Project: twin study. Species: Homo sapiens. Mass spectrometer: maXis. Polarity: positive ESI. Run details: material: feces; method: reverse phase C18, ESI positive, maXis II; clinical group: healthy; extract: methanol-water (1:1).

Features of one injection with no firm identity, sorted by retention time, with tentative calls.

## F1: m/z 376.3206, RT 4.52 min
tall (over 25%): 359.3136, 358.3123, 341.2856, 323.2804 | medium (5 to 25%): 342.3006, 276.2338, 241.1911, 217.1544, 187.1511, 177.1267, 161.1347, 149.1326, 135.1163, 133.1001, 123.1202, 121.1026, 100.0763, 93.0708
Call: The ion is C24H42NO2+.

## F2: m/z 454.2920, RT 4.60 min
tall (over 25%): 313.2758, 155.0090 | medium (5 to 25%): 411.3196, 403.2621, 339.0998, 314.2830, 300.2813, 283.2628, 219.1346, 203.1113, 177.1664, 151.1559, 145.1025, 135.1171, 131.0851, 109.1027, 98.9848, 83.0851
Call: Best ion formula, uncertain: C21H45NO7P+.

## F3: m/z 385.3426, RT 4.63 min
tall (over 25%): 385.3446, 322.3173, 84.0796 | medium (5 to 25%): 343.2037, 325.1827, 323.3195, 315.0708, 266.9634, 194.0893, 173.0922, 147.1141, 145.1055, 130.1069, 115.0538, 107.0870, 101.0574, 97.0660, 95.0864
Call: Low-mass fragments fit 115.0538 C9H7+, 84.0796 C5H10N+. Possible markers: 84.0796 (lysine or pipecolate immonium). No formula scored well. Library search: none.

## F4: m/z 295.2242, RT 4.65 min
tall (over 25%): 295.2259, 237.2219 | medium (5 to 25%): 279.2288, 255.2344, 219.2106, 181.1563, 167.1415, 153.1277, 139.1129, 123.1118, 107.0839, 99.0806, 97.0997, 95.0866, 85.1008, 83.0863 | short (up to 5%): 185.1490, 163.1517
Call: Low-mass fragments fit 99.0806 C6H11O+, 97.0997 C7H13+, 85.1008 C6H13+. No formula scored well. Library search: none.

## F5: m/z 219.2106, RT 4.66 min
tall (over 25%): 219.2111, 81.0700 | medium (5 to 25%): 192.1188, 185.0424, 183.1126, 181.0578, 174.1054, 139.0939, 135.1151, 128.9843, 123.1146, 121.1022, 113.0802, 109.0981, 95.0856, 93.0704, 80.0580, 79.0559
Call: Best ion formula, uncertain: C16H27+.

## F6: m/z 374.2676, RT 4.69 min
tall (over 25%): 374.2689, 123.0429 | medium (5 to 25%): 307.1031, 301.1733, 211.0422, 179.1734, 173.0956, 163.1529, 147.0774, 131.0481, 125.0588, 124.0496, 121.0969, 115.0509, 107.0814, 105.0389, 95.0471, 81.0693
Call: Best ion formula, uncertain: C23H36NO3+.
Annotated peaks: m/z 81.0693 C6H9+; m/z 123.0429 C7H7O2+; m/z 125.0588 C7H9O2+; m/z 131.0481 C9H7O+; m/z 173.0956 C12H13O+; m/z 374.2689 C23H36NO3+ precursor

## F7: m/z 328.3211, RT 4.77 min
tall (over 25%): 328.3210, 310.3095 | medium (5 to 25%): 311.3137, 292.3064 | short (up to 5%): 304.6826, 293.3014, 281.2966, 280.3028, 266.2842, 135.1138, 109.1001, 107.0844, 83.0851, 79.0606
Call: Likely formula C20H41NO2 ([M+H]+, ion C20H42NO2+).
Annotated peaks: m/z 109.1001 C8H13+; m/z 310.3095 C20H40NO+ loss of H2O; m/z 328.3210 C20H42NO2+ precursor

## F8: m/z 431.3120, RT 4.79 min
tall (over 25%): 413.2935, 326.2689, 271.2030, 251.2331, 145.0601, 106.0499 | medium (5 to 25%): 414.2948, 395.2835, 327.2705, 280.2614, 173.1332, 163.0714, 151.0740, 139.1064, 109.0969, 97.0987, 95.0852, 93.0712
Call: Low-mass fragments fit 145.0601 C5H9N2O3+, 106.0499 C3H8NO3+, 95.0852 C7H11+. No formula scored well. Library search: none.
